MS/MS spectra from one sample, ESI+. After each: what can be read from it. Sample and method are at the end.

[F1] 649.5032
strong (>30%): 649.5035 [precursor]
medium (5-30%): 495.4403 517.4201 421.2943 [C23H42NaO5+] 155.0680 [C6H12NaO3+] 496.4458 449.3255 [C25H46NaO5+] 264.2701 647.4719
weak (<5%): 393.2611 [C21H38NaO5+]
Result: Tentative composition C37H70NaO7+. Retention 12.0 min.

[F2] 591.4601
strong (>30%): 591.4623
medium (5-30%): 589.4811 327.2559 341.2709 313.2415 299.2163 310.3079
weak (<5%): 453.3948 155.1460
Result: Tentative composition C34H64NaO6+. Retention 12.0 min.

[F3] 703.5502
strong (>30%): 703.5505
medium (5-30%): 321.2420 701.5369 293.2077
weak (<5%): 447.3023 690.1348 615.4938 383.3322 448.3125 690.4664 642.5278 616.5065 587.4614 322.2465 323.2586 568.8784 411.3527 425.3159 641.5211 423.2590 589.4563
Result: Tentative composition C41H76NaO7+. Retention 12.2 min.

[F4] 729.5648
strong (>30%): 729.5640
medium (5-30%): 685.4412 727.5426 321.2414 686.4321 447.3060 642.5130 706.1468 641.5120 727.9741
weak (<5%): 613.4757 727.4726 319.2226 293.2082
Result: Tentative composition C43H78NaO7+. This scan alone may not settle the call. Retention 12.2 min.

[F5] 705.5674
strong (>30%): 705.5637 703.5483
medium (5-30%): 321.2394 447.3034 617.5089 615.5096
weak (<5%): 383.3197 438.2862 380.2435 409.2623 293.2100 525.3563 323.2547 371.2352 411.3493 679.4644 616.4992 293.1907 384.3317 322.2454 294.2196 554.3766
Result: Tentative composition C41H78NaO7+. This scan alone may not settle the call. Retention 12.3 min.

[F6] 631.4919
strong (>30%): 631.4912 [precursor]
medium (5-30%): 327.2524 493.4280 [C31H57O4+ loss of C6H11NaO2] 155.1418
weak (<5%): 349.2382 [C21H33O4+] 515.4102 381.3016 [C23H41O4+] 459.3524 460.3481 355.2800 437.3579 494.4273 465.3965 [C29H53O4+ loss of C8H15NaO2] 439.3756 [C25H52NaO4+ loss of C12H16O2]
Result: Tentative composition C37H68NaO6+. Retention 12.4 min.

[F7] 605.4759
strong (>30%): 605.4755 [precursor]
medium (5-30%): 495.4416 [C31H59O4+ loss of C4H7NaO2] 327.2543 [C19H35O4+] 355.2849 [C21H39O4+] 383.3162 [C23H43O4+] 517.4250 496.4455
weak (<5%): 405.2982 [C23H42NaO4+] 377.2682 [C21H38NaO4+] 349.2364 [C19H34NaO4+] 518.4187 299.2208 [C15H32NaO4+] 497.4478 183.1774 384.3177 211.2084 378.2716 300.2243 328.2576 239.2374 [C16H31O+] 411.3489 [C25H47O4+ loss of C10H19NaO2] 321.2035 [C17H30NaO4+] 85.1031 71.0506 109.1008 [C8H13+] 123.1183 356.2941 433.3295 [C25H46NaO4+ loss of C10H20O2]
Result: Tentative composition C35H66NaO6+. Retention 12.5 min.

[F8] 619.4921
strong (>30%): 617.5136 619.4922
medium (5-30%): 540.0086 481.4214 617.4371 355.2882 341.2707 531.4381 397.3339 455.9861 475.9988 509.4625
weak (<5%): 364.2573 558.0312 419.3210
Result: The ion is C36H68NaO6+. This scan alone may not settle the call. Retention 12.8 min.

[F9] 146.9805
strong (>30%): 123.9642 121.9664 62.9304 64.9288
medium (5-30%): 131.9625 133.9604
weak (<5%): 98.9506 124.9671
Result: Likely inorganic or metal-containing ion. Estimated probability 0.80. Retention 13.1 min.

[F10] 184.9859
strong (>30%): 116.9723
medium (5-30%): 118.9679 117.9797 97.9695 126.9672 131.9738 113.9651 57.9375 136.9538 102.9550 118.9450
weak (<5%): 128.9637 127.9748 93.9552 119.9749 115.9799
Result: Likely inorganic or metal-containing ion. Estimated probability 0.80. Retention 13.3 min.

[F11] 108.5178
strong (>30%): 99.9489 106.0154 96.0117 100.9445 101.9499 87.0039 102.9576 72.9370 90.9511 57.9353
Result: Likely inorganic or metal-containing ion. This scan alone may not settle the call. Estimated probability 0.77. Retention 13.3 min.

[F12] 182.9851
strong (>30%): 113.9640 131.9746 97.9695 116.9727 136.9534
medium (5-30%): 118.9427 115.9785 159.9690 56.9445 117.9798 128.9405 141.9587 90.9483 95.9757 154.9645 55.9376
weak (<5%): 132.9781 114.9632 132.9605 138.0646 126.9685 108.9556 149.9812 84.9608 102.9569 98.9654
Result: Likely inorganic or metal-containing ion. Estimated probability 0.80. Retention 13.3 min.

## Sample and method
Source given for the study: food metagenome
MS platform: maXis
Study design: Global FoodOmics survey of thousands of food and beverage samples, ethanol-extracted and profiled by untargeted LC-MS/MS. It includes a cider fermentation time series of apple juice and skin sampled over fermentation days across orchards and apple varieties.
Extract: ethanol-water
Method: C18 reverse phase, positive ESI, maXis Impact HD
Material: food
Data set: GFOP - Food - Plate1-26;28
